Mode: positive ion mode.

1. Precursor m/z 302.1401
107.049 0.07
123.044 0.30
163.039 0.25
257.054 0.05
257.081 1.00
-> Mass differences fit C2H7N to 257.081. RT 6.8 min.

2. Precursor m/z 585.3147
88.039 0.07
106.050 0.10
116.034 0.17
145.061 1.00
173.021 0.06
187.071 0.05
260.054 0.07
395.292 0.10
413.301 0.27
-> Likely formula C25H49N2O11P ([M+H]+, ion C25H50N2O11P+). Likely class: Carboxylic acids and derivatives. RT 9.7 min.
Fragment ions: 413.301: C22H41N2O5+ | 260.054: C6H15NO8P+ | 187.071: C7H11N2O4+ | 173.021: C3H10O6P+ | 145.061: C5H9N2O3+ | 116.034: C4H6NO3+ | 106.050: C3H8NO3+ | 88.039: C3H6NO2+
Possible structures for C25H49N2O11P [M+H]+ (probability): CC(C)CCCCCCCCCCCC(O)CC(=O)NCC(=O)NC(COP(=O)(O)OCC(O)CO)C(=O)O (in silico) (0.15) | none of these (0.85)

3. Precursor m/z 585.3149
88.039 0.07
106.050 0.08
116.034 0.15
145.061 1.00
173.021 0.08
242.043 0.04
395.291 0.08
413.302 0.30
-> Likely formula C25H49N2O11P ([M+H]+, ion C25H50N2O11P+). RT 10.6 min.
Fragment ions: 395.291: C22H39N2O4+ | 242.043: C6H13NO7P+ | 173.021: C3H10O6P+ | 145.061: C5H9N2O3+ | 116.034: C4H6NO3+ | 106.050: C3H8NO3+ | 88.039: C3H6NO2+
Possible structures for C25H49N2O11P [M+H]+ (probability): CC(C)CCCCCCCCCCCC(O)CC(=O)NCC(=O)NC(COP(=O)(O)OCC(O)CO)C(=O)O (in silico) (0.15) | none of these (0.85)

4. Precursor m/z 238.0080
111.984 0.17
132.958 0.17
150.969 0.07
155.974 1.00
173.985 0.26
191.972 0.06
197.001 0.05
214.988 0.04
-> Likely inorganic or metal-containing ion. RT 14.3 min.

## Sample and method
Organism or sample type: Clostridium coccoides
Acquired on: Q Exactive
Study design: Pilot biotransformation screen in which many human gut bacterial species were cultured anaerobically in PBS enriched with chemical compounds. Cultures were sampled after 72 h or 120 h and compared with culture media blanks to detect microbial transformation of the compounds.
Material: bacterial culture
Medium: PBS 1x enriched with chemical compounds
Time: 72 h
Method: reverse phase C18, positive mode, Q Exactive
Extract: methanol-water 1:1
Setting: anaerobic
Dataset: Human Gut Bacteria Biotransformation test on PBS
